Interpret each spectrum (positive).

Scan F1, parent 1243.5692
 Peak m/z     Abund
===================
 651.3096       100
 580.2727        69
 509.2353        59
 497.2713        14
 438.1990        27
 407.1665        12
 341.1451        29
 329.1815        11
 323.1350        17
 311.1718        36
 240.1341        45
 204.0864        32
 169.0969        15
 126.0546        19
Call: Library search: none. No formula scored well. Small ions: 169.0969 C8H13N2O2+, 126.0546 C6H8NO2+. RT 2.6 min.

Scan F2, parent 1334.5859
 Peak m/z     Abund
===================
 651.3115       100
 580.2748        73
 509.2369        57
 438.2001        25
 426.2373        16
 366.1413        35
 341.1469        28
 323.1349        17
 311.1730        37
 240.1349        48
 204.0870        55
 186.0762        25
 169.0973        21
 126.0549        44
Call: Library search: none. No formula scored well. Small ions: 169.0973 C8H13N2O2+, 126.0549 C6H8NO2+. RT 2.6 min.

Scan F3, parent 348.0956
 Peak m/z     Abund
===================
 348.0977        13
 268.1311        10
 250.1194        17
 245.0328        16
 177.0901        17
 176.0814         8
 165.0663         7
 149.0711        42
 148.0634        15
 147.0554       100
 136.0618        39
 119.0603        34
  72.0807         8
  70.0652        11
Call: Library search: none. Candidate ion formulas, none certain: C14H14N5O6+ (80% of fragment height). Small ions: 136.0618 C5H6N5+, 119.0603 C7H7N2+, 72.0807 C4H10N+, 70.0652 C4H8N+. RT 2.5 min.

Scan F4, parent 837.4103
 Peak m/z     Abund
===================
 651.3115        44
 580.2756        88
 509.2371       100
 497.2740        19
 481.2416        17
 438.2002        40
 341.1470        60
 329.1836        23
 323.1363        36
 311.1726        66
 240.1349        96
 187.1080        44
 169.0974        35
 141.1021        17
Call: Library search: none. No formula scored well. Small ions: 169.0974 C8H13N2O2+, 141.1021 C7H13N2O+. RT 2.6 min.

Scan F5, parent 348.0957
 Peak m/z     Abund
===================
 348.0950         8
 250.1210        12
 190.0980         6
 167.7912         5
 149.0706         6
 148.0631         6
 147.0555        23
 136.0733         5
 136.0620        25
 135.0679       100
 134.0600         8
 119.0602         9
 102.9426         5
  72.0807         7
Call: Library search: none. Candidate ion formulas, none certain: C15H18N5OS2+ (82% of fragment height); C12H19N3O7P+ (69% of fragment height). Small ions: 136.0620 C5H6N5+, 119.0602 C7H7N2+, 72.0807 C4H10N+. RT 3.1 min.

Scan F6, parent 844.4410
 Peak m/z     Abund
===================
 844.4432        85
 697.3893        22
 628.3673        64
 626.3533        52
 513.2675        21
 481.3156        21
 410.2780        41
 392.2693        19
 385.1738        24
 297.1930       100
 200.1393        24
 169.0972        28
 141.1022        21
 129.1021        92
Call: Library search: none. No formula scored well. Small ions: 169.0972 C8H13N2O2+, 141.1022 C7H13N2O+, 129.1021 C6H13N2O+. RT 3.1 min.

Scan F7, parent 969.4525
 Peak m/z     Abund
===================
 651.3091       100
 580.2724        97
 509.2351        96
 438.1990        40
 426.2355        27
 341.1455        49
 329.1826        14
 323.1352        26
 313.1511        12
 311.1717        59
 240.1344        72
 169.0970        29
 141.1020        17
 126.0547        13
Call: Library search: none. No formula scored well. Small ions: 169.0970 C8H13N2O2+, 141.1020 C7H13N2O+, 126.0547 C6H8NO2+. RT 2.6 min.

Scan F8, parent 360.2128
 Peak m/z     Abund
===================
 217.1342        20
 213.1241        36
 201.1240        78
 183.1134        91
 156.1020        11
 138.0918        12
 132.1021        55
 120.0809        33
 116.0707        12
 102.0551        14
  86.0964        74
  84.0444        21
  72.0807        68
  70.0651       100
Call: Tentatively Glu-Val-Ile, CCC(C)C(NC(=O)C(NC(=O)C(N)CCC(=O)O)C(C)C)C(=O)O or a related isomer (C16H29N3O6, [M+H]+). RT 3.2 min.
Assigned peaks: 70.0651: C4H8N+; 72.0807: C4H10N+; 84.0444: C4H6NO+; 86.0964: C5H12N+; 102.0551: C4H8NO2+; 116.0707: C5H10NO2+; 120.0809: C8H10N+; 132.1021: C6H14NO2+; 138.0918: C8H12NO+; 156.1020: C8H14NO2+; 183.1134: C9H15N2O2+; 201.1240: C9H17N2O3+; 213.1241: C10H17N2O3+; 217.1342: C13H17N2O+
Ranked candidates for C16H29N3O6 [M+H]+: Glu-Val-Ile, CCC(C)C(NC(=O)C(NC(=O)C(N)CCC(=O)O)C(C)C)C(=O)O 0.25; Glu-Val-Leu, CC(C)CC(NC(=O)C(NC(=O)C(N)CCC(=O)O)C(C)C)C(=O)O 0.13; not listed 0.62

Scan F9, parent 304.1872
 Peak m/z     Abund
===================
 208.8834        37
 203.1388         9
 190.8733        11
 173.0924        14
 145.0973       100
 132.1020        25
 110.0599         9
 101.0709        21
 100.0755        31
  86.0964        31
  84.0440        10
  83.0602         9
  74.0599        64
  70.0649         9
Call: C13H26N3O5+; most likely C13H25N3O5 as [M+H]+. No structure assigned. RT 2.5 min.
Assigned peaks: 70.0649: C4H8N+; 74.0599: C3H8NO+; 83.0602: C4H7N2+; 84.0440: C4H6NO+; 86.0964: C5H12N+; 100.0755: C5H10NO+; 101.0709: C4H9N2O+; 110.0599: C6H8NO+; 132.1020: C6H14NO2+; 145.0973: C6H13N2O2+; 173.0924: C7H13N2O3+; 203.1388: C9H19N2O3+
Ranked candidates for C13H25N3O5 [M+H]+: Thr-Ala-Leu, CC(C)CC(NC(=O)C(C)NC(=O)C(N)C(C)O)C(=O)O 0.10; Thr-Ala-Ile, CCC(C)C(NC(=O)C(C)NC(=O)C(N)C(C)O)C(=O)O 0.10; not listed 0.80

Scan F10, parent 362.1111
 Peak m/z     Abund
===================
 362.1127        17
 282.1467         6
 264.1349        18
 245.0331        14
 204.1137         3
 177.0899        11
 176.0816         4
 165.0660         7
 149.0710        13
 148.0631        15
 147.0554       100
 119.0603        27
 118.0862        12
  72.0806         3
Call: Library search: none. Candidate ion formulas, none certain: C13H21N3O7P+ (77% of fragment height). Small ions: 119.0603 C7H7N2+, 118.0862 C5H12NO2+. RT 3.3 min.

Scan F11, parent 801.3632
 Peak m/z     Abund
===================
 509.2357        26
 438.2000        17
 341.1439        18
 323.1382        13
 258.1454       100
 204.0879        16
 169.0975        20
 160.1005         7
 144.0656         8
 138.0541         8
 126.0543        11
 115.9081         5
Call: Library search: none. No formula scored well. Small ions: 169.0975 C8H13N2O2+, 144.0656 C6H10NO3+. RT 2.3 min.

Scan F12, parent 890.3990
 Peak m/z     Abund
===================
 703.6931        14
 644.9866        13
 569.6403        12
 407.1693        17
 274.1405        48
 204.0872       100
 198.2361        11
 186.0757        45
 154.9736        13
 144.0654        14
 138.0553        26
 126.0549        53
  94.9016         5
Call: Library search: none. No formula scored well. Small ions: 144.0654 C6H10NO3+, 138.0553 C7H8NO2+, 126.0549 C6H8NO2+. RT 2.4 min.

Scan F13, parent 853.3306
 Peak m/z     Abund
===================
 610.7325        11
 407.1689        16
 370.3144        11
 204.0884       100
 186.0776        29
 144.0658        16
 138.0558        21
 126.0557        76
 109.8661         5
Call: Tentatively CC(=O)NC1C(OC2C(OC3C(O)C(C)OC(O)C3O)OC(C)C(O)C2OC2OC(C)C(O)C(O)C2O)OC(CO)C(O)C1OC1OC(C(=O)O)C(O)C(O)C1O or a related isomer (C32H53NO24, [M+NH4]+). RT 2.2 min.
Assigned peaks: 126.0557: C6H8NO2+; 138.0558: C7H8NO2+; 144.0658: C6H10NO3+; 204.0884: C11H12N2O2+•; 407.1689: C21H27O8+
Ranked candidates for C32H53NO24 [M+NH4]+: CC(=O)NC1C(OC2C(OC3C(O)C(C)OC(O)C3O)OC(C)C(O)C2OC2OC(C)C(O)C(O)C2O)OC(CO)C(O)C1OC1OC(C(=O)O)C(O)C(O)C1O 0.25; CC(=O)NC1C(OC2C(O)OC(C)C(O)C2O)OC(CO)C(O)C1OC1OC(C(=O)O)C(OC2OC(C)C(O)C(O)C2OC2OC(C)C(O)C(O)C2O)C(O)C1O 0.12; CC(=O)NC1C(O)OC(CO)C(O)C1OC1OC(C(=O)O)C(O)C(O)C1OC1OC(C)C(O)C(O)C1OC1OC(C)C(OC2OC(C)C(O)C(O)C2O)C(O)C1O 0.06; CC(=O)NC1C(O)OC(CO)C(O)C1OC1OC(C)C(O)C(O)C1OC1OC(C)C(O)C(OC2OC(C)C(O)C(O)C2OC2OC(C(=O)O)C(O)C(O)C2O)C1O 0.05; not listed 0.52

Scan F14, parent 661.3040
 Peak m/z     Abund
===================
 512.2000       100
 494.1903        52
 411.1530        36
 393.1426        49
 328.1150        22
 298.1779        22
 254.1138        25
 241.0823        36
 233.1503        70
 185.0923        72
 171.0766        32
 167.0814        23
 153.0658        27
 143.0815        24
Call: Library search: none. No formula scored well. Small ions: 171.0766 C7H11N2O3+, 167.0814 C8H11N2O2+, 153.0658 C7H9N2O2+, 143.0815 C6H11N2O2+. RT 3.2 min.

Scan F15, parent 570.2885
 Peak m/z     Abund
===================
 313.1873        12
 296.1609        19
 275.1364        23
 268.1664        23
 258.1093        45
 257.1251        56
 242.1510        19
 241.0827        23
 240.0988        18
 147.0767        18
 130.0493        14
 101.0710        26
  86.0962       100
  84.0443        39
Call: Ion formula probably C24H40N7O9+. RT 2.4 min.
Assigned peaks: 84.0443: C4H6NO+; 86.0962: C5H12N+; 101.0710: C4H9N2O+; 130.0493: C5H8NO3+; 147.0767: C5H11N2O3+; 240.0988: C11H10N7+; 257.1251: C10H17N4O4+; 313.1873: C14H25N4O4+

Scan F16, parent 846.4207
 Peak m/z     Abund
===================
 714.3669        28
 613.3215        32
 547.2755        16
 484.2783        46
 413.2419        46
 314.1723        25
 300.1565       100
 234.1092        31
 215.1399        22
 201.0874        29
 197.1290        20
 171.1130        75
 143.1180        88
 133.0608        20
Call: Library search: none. No formula scored well. Small ions: 171.1130 C8H15N2O2+, 143.1180 C7H15N2O+. RT 2.8 min.

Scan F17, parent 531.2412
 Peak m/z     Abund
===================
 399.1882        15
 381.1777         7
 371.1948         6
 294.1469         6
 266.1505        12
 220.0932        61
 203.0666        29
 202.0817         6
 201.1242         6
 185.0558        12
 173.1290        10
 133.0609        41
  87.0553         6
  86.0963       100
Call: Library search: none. Candidate ion formulas, none certain: C21H35N6O10+ (86% of fragment height). Small ions: 87.0553 C3H7N2O+, 86.0963 C5H12N+. RT 2.3 min.

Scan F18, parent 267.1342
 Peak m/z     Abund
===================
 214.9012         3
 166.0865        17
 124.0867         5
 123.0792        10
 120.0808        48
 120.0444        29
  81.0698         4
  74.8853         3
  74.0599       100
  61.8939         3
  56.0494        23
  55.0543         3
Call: [M+H]+ of C13H18N2O4; probably H-Thr-Phe-OH, CC(O)C(N)C(=O)NC(Cc1ccccc1)C(=O)O or a near isomer. Likely class: Carboxylic acids and derivatives. RT 2.5 min.
Assigned peaks: 56.0494: C3H6N+; 74.0599: C3H8NO+; 81.0698: C6H9+; 120.0444: C7H6NO+; 120.0808: C8H10N+; 166.0865: C9H12NO2+
Ranked candidates for C13H18N2O4 [M+H]+: H-Thr-Phe-OH, CC(O)C(N)C(=O)NC(Cc1ccccc1)C(=O)O 0.90; not listed 0.10

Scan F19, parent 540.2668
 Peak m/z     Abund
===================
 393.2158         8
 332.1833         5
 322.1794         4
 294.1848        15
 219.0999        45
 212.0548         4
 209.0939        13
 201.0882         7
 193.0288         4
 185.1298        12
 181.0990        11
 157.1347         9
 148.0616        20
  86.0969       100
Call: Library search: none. No formula scored well. Small ions: 148.0616 C6H6N5+, 86.0969 C5H12N+. RT 3.2 min.

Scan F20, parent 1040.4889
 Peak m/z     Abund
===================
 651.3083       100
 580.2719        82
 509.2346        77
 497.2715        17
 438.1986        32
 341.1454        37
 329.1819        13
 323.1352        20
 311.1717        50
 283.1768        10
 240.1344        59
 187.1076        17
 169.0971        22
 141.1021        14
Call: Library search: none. No formula scored well. Small ions: 169.0971 C8H13N2O2+, 141.1021 C7H13N2O+. RT 2.5 min.

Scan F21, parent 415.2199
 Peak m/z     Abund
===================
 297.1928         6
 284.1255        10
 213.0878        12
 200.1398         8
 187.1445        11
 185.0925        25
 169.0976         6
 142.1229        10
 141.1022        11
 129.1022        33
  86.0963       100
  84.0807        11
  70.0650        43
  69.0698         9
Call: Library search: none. No formula scored well. Small ions: 169.0976 C8H13N2O2+, 142.1229 C8H16NO+, 141.1022 C7H13N2O+, 129.1022 C6H13N2O+, 86.0963 C5H12N+, 84.0807 C5H10N+, 70.0650 C4H8N+, 69.0698 C5H9+. RT 3.0 min.

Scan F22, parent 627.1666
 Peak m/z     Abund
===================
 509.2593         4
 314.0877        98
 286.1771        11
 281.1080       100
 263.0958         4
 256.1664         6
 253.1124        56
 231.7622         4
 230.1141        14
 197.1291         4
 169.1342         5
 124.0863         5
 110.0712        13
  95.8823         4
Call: Possibly a dimer of the ion at 314.0877. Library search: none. No formula scored well. Small ions: 124.0863 C6H10N3+, 110.0712 C5H8N3+. RT 2.5 min.

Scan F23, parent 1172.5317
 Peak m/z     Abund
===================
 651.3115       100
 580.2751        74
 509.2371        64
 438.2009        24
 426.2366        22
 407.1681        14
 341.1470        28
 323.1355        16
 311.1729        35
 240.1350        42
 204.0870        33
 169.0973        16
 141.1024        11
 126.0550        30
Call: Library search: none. No formula scored well. Small ions: 169.0973 C8H13N2O2+, 141.1024 C7H13N2O+, 126.0550 C6H8NO2+. RT 2.7 min.

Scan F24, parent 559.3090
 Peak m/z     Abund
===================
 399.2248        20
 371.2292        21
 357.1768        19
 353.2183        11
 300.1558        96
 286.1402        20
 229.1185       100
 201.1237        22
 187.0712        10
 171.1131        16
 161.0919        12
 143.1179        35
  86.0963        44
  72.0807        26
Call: Ion formula probably C24H43N6O9+. RT 2.8 min.
Assigned peaks: 72.0807: C4H10N+; 86.0963: C5H12N+; 143.1179: C7H15N2O+; 161.0919: C6H13N2O3+; 171.1131: C8H15N2O2+; 187.0712: C7H11N2O4+; 201.1237: C9H17N2O3+; 286.1402: C12H20N3O5+; 300.1558: C13H22N3O5+; 353.2183: C17H29N4O4+; 357.1768: C15H25N4O6+; 371.2292: C17H31N4O5+

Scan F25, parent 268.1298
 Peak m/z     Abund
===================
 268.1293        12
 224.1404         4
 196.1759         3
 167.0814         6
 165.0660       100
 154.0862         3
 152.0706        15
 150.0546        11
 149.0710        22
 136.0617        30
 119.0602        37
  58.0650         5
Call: Ion formula probably C12H18N3O4+. RT 2.9 min.
Assigned peaks: 58.0650: C3H8N+; 119.0602: C7H7N2+; 149.0710: C8H9N2O+; 150.0546: C8H8NO2+; 152.0706: C8H10NO2+; 165.0660: C8H9N2O2+; 167.0814: C8H11N2O2+; 268.1293: C12H18N3O4+ precursor

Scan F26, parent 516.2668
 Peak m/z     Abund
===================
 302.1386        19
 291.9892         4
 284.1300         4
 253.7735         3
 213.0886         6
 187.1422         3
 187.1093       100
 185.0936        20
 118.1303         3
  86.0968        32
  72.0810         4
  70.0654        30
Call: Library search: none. No formula scored well. Small ions: 86.0968 C5H12N+, 70.0654 C4H8N+. RT 2.4 min.

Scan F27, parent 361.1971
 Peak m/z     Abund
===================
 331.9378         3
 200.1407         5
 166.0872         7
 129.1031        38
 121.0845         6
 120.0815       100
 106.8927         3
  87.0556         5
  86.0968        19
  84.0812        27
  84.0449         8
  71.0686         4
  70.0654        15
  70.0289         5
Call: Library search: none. No formula scored well. Small ions: 86.0968 C5H12N+, 84.0812 C5H10N+, 84.0449 C4H6NO+, 70.0654 C4H8N+, 70.0289 C3H4NO+. RT 3.2 min.

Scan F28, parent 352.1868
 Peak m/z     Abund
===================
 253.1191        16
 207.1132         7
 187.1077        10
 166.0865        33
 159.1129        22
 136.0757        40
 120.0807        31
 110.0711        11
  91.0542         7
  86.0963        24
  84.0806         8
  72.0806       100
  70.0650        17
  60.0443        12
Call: Tentatively Val-Ser-Phe, CC(C)C(N)C(=O)NC(CO)C(=O)NC(Cc1ccccc1)C(=O)O or a related isomer (C17H25N3O5, [M+H]+). RT 3.5 min.
Assigned peaks: 60.0443: C2H6NO+; 70.0650: C4H8N+; 72.0806: C4H10N+; 84.0806: C5H10N+; 86.0963: C5H12N+; 91.0542: C7H7+; 110.0711: C5H8N3+; 120.0807: C8H10N+; 136.0757: C8H10NO+; 159.1129: C7H15N2O2+; 166.0865: C9H12NO2+; 187.1077: C8H15N2O3+; 207.1132: C11H15N2O2+; 253.1191: C12H17N2O4+
Ranked candidates for C17H25N3O5 [M+H]+: Val-Ser-Phe, CC(C)C(N)C(=O)NC(CO)C(=O)NC(Cc1ccccc1)C(=O)O 0.67; Ser-Val-Phe, CC(C)C(NC(=O)C(N)CO)C(=O)NC(Cc1ccccc1)C(=O)O 0.04; not listed 0.29

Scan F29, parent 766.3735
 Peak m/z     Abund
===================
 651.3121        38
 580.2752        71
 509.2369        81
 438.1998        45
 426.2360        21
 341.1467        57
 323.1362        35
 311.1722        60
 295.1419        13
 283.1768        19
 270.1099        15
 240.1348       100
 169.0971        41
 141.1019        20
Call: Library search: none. No formula scored well. Small ions: 169.0971 C8H13N2O2+, 141.1019 C7H13N2O+. RT 2.7 min.

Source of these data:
Organism or sample type: Burkholderia
MS platform: Orbitrap ID-X
Preparation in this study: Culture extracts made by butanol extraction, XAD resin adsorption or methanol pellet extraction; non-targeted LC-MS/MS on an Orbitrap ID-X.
Method: Orbitrap ID-X LC-MS/MS
Extract: methanol pellet extraction
Title: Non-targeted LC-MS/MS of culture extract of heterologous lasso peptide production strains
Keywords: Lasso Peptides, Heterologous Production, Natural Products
